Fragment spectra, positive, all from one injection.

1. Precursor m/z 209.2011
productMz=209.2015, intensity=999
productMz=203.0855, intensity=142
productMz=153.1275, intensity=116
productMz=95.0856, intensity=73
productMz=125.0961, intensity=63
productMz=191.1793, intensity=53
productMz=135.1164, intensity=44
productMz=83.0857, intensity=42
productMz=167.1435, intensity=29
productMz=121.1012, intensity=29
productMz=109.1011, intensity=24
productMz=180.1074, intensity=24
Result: Not annotated. The spectrum may be mixed. Observed at 2.5 min. Energy setting: 21.

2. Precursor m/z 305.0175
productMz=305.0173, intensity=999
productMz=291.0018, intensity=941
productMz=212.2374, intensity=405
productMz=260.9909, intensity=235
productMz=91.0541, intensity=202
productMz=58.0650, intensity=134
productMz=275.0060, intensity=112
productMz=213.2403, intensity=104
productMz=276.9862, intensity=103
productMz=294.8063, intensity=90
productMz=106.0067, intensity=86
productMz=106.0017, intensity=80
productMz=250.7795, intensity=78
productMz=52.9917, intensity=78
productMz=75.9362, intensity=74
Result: Likely metal adduct ion. A better scan would help confirm this. The spectrum may be mixed. Observed at 2.5 min. Energy setting: 21.

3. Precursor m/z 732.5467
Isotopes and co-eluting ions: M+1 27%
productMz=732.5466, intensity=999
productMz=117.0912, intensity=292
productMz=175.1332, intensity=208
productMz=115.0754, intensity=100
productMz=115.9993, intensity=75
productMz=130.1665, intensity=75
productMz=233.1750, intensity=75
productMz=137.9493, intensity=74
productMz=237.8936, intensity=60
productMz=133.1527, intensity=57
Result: [M+NH4]+ of C36H74O13, probably PPG (12), CC(O)COC(C)COC(C)COC(C)COC(C)COC(C)COC(C)COC(C)COC(C)COC(C)COC(C)COC(C)CO. Likely class: Organooxygen compounds. Observed at 2.5 min. Energy setting: 21.
Candidates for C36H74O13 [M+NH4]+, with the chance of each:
- PPG (12), CC(O)COC(C)COC(C)COC(C)COC(C)COC(C)COC(C)COC(C)COC(C)COC(C)COC(C)COC(C)CO 84%
- not listed 16%
Peak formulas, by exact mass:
- 115.0754 = C6H11O2+
- 117.0912 = C6H13O2+
- 175.1332 = C9H19O3+
- 233.1750 = C12H25O4+
- 732.5466 = C36H78NO13+ precursor

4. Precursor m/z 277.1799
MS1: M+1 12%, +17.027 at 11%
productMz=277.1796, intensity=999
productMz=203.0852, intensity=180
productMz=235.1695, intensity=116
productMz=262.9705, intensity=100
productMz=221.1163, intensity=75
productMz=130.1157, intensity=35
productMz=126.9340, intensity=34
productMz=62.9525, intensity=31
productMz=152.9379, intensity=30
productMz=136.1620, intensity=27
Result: Best ion formula, uncertain: C17H25O3+. A better scan would help confirm this. Observed at 2.5 min. Energy setting: 21.

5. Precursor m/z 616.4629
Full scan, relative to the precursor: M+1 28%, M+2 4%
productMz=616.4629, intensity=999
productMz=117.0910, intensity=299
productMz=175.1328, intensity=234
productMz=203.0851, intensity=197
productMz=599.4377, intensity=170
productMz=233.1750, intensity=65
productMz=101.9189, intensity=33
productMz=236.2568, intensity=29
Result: Tentatively PPG (10), CC(O)COC(C)COC(C)COC(C)COC(C)COC(C)COC(C)COC(C)COC(C)COC(C)CO (C30H62O11, [M+NH4]+). Likely class: Organooxygen compounds. Observed at 2.5 min. Energy setting: 21.
Candidates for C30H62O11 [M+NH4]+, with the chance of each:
- PPG (10), CC(O)COC(C)COC(C)COC(C)COC(C)COC(C)COC(C)COC(C)COC(C)COC(C)CO 54%
- not listed 46%
Peak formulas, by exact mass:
- 117.0910 = C6H13O2+
- 175.1328 = C9H19O3+
- 203.0851 = C16H11+
- 233.1750 = C12H25O4+
- 599.4377 = C30H63O11+ (loss of NH3)
- 616.4629 = C30H66NO11+ precursor

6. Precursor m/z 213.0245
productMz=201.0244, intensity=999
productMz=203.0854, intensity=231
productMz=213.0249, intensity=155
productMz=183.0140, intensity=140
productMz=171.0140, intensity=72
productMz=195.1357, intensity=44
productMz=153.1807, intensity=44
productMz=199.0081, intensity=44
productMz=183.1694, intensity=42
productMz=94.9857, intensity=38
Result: Tentative formulas, best first: C6H13O4S2+, score 0.11. Mass differences fit CH2O to 183.0140. Observed at 2.5 min. Energy setting: 21.

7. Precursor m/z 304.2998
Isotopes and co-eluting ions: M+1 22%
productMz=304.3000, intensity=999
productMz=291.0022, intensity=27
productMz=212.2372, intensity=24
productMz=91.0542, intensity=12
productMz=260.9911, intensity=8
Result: Ion formula C21H38N+; adduct and structure open. Likely class: Benzene and substituted derivatives. Observed at 2.5 min. Energy setting: 21.
Peak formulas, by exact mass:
- 91.0542 = C7H7+
- 212.2372 = C14H30N+ (loss of C7H8)
- 304.3000 = C21H38N+ precursor

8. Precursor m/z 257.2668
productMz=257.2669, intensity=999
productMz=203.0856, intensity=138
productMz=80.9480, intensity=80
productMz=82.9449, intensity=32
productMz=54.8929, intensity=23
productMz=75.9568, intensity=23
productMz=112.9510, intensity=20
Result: Likely inorganic or metal-containing ion. A better scan would help confirm this. Observed at 2.5 min. Energy setting: 21.

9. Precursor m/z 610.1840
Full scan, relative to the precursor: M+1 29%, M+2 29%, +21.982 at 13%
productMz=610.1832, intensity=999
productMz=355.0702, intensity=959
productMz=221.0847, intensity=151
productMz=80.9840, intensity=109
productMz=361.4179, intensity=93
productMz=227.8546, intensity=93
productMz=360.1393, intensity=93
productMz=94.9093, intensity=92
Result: Likely siloxane background ion. A better scan would help confirm this. Observed at 2.5 min. Energy setting: 21.

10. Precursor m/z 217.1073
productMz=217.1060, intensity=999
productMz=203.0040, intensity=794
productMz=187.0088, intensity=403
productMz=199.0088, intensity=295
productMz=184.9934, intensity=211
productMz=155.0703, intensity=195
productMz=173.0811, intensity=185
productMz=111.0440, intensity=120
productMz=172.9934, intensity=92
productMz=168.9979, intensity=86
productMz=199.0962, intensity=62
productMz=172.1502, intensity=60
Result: Not annotated. The spectrum may be mixed. Observed at 2.5 min. Energy setting: 21.

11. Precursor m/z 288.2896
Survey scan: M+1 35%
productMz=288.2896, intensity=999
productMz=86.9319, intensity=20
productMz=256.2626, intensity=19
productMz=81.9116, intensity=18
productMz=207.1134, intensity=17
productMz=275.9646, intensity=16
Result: Best ion formula, uncertain: C17H38NO2+. Observed at 2.5 min. Energy setting: 21.

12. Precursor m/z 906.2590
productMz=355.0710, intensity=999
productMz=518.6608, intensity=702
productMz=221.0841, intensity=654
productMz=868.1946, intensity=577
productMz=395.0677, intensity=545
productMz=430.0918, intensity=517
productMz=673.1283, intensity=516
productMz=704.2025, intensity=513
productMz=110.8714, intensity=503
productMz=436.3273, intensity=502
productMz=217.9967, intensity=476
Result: Likely siloxane background ion. A better scan would help confirm this. Observed at 2.5 min. Energy setting: 21.

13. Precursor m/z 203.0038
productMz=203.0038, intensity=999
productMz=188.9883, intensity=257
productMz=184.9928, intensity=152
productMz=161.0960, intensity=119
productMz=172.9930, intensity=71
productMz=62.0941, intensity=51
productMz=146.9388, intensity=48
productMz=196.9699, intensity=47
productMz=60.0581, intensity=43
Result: Mass differences fit H2O to 184.9928, CH2O to 172.9930. Observed at 2.5 min. Energy setting: 21.

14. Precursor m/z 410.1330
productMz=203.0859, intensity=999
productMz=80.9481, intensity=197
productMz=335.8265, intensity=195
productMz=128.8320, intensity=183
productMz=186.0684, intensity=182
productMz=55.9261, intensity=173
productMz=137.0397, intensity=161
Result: Tentative formulas, best first: C19H19F3N3O4+, score 0.14. Observed at 2.5 min. Energy setting: 21.

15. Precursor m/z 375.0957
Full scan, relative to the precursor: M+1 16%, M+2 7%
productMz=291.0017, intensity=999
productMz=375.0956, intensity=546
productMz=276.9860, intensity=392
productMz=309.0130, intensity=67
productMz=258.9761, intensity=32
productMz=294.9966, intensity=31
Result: Tentative formulas, best first: C12H23O11S+, score 0.12. Observed at 2.5 min. Energy setting: 21.

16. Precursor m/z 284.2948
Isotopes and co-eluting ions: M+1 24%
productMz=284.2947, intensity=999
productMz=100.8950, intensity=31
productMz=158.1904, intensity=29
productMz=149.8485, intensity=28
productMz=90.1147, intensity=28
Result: Ion formula C18H38NO+; adduct and structure open. Observed at 2.5 min. Energy setting: 21.

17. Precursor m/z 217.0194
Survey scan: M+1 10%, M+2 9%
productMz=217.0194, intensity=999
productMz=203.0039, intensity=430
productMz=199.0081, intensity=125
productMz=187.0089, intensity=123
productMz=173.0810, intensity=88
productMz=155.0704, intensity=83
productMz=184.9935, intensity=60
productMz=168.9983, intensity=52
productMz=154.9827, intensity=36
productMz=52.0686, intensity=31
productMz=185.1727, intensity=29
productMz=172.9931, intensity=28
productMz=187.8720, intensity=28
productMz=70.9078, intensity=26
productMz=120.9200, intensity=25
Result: Mass differences fit H2O to 199.0081, CH2O to 187.0089, CH4O to 184.9935. Observed at 2.5 min. Energy setting: 21.

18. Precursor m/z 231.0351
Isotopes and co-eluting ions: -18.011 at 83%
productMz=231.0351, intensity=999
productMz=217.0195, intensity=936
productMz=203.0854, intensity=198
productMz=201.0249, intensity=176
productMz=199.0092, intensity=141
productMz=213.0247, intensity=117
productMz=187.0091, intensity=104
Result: Likely metal adduct ion. Observed at 2.5 min. Energy setting: 21.

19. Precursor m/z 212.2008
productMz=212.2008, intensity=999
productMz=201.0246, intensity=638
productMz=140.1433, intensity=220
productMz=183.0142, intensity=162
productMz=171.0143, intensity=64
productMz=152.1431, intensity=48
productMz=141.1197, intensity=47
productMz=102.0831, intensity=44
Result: Best ion formula, uncertain: C13H26NO+. Observed at 2.5 min. Energy setting: 21.

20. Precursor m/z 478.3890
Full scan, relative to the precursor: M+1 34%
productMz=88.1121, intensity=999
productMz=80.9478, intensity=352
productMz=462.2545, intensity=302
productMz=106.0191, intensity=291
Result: Best ion formula, uncertain: C29H52NO4+. Likely class: Steroids and steroid derivatives. Observed at 2.5 min. Energy setting: 21.
Peak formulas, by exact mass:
- 88.1121 = C5H14N+

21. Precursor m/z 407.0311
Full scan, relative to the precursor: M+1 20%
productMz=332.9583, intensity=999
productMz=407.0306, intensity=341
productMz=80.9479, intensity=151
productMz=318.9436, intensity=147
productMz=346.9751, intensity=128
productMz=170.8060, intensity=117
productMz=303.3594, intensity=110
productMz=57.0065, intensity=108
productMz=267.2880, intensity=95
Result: Likely inorganic or metal-containing ion. Observed at 2.5 min. Energy setting: 21.

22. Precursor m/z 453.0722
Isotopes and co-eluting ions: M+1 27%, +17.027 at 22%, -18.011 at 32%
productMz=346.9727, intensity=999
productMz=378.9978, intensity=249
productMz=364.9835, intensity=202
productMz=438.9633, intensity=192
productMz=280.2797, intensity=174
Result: Likely inorganic or metal-containing ion. Observed at 2.5 min. Energy setting: 21.

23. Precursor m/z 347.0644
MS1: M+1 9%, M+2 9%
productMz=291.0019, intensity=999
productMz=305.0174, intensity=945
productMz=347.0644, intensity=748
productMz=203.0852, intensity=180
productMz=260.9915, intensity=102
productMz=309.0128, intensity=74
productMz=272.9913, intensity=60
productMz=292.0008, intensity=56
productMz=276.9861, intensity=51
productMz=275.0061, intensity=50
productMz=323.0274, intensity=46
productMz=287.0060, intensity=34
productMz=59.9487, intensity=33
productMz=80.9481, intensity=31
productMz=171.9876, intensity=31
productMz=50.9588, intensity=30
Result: Tentative formulas, best first: C19H14ClF2O2+, score 0.34; C18H20BrO2+, score 0.27. Mass differences fit C3H6 to 305.0174, C4H8 to 291.0019. Observed at 2.5 min. Energy setting: 21.

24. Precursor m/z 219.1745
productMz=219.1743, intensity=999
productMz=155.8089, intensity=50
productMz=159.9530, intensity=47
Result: Best ion formula, uncertain: C15H23O+. A better scan would help confirm this. Observed at 2.5 min. Energy setting: 21.

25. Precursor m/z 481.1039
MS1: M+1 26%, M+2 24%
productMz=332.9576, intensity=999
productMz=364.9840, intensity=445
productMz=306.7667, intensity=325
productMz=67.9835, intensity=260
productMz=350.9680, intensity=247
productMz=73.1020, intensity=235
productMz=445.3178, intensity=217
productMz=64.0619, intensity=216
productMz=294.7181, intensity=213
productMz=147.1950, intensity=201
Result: Likely inorganic or metal-containing ion. Observed at 2.5 min. Energy setting: 21.

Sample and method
Organism: Homo sapiens; human cytomegalovirus
Instrument: Thermo Orbitrap Exploris 240
Sample: time: 72 hours post infection; treatment: HCMV infection with phosphonoacetic acid; strain: primary human foreskin fibroblasts (HFF); material: cultured primary fibroblast cells; dose: 100 ug/mL; method: positive mode, reversed phase C18
Project: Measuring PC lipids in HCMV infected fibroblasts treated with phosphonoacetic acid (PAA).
